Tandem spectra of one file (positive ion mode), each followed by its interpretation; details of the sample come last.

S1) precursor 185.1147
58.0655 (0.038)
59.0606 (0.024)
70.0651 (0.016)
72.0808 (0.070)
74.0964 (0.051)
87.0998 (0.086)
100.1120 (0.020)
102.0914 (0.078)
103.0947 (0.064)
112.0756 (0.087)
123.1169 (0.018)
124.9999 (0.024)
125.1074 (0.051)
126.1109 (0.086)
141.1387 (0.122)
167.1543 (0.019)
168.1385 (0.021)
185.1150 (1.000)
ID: Low-mass fragments fit 125.1074 C7H13N2+, 112.0756 C6H10NO+, 74.0964 C4H12N+. tR 658 s.

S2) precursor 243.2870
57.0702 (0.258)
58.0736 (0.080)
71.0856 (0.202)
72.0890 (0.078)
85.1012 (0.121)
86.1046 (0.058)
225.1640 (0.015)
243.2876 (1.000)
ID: The ion is C16H36N+. Likely class: Organonitrogen compounds. What was isolated is the M+1 isotope of that ion. Estimated probability 0.98. tR 660 s.

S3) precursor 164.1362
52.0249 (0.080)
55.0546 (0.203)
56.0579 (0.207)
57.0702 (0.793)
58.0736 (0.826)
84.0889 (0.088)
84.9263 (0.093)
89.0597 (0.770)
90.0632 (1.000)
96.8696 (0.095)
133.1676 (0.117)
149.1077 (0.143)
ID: No annotation. tR 660 s.

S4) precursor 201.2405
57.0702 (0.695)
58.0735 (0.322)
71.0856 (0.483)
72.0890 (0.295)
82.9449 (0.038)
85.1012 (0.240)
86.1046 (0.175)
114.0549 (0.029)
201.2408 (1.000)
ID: The ion is C13H30N+. Likely class: Organonitrogen compounds. What was isolated is the M+1 isotope of that ion. Estimated probability 0.98. tR 663 s.

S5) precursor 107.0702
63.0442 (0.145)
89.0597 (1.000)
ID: Likely formula C4H10O3 ([M+H]+, ion C4H11O3+). Estimated probability 0.77. tR 664 s.
Structure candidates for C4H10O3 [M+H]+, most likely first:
- 0.41 Diethylene glycol, OCCOCCO
- 0.20 1,2,4-Butanetriol, OCCC(O)CO
- 0.08 3-methoxypropane-1,2-diol, COCC(O)CO
- 0.07 1-Deoxy-threitol, CC(O)C(O)CO
- 0.24 not listed
Peaks:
- 89.0597 C4H9O2+ loss of H2O
- 63.0442 C2H7O2+ loss of C2H4O

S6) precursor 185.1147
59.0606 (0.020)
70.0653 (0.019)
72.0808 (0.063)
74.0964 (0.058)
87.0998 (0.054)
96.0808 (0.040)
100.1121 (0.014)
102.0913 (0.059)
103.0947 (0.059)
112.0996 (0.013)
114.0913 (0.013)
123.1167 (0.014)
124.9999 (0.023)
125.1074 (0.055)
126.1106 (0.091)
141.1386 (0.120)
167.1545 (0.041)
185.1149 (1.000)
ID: Low-mass fragments fit 125.1074 C7H13N2+, 114.0913 C6H12NO+, 74.0964 C4H12N+. tR 664 s.

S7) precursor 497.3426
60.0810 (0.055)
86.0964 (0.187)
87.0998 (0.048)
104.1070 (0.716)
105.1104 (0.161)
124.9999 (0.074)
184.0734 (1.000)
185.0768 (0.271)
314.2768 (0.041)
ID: The ion is C24H51NO7P+. Likely class: Glycerophospholipids. What was isolated is the M+1 isotope of that ion. Estimated probability 0.98. tR 667 s.

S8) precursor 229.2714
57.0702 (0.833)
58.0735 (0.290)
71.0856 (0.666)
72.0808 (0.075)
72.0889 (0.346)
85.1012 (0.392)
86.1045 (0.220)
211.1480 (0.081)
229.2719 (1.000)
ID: The ion is C15H34N+. Likely class: Organonitrogen compounds. What was isolated is the M+1 isotope of that ion. Estimated probability 0.98. tR 669 s.

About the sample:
Organism or sample type: Mus musculus
Acquired on: Thermo Exactive Plus Orbitrap
Genotype: wild type
Method: HILIC, positive mode
Material: bone marrow-derived macrophages
Treatment: medium control (no LPS, complete medium)
Time: 9 h
Sample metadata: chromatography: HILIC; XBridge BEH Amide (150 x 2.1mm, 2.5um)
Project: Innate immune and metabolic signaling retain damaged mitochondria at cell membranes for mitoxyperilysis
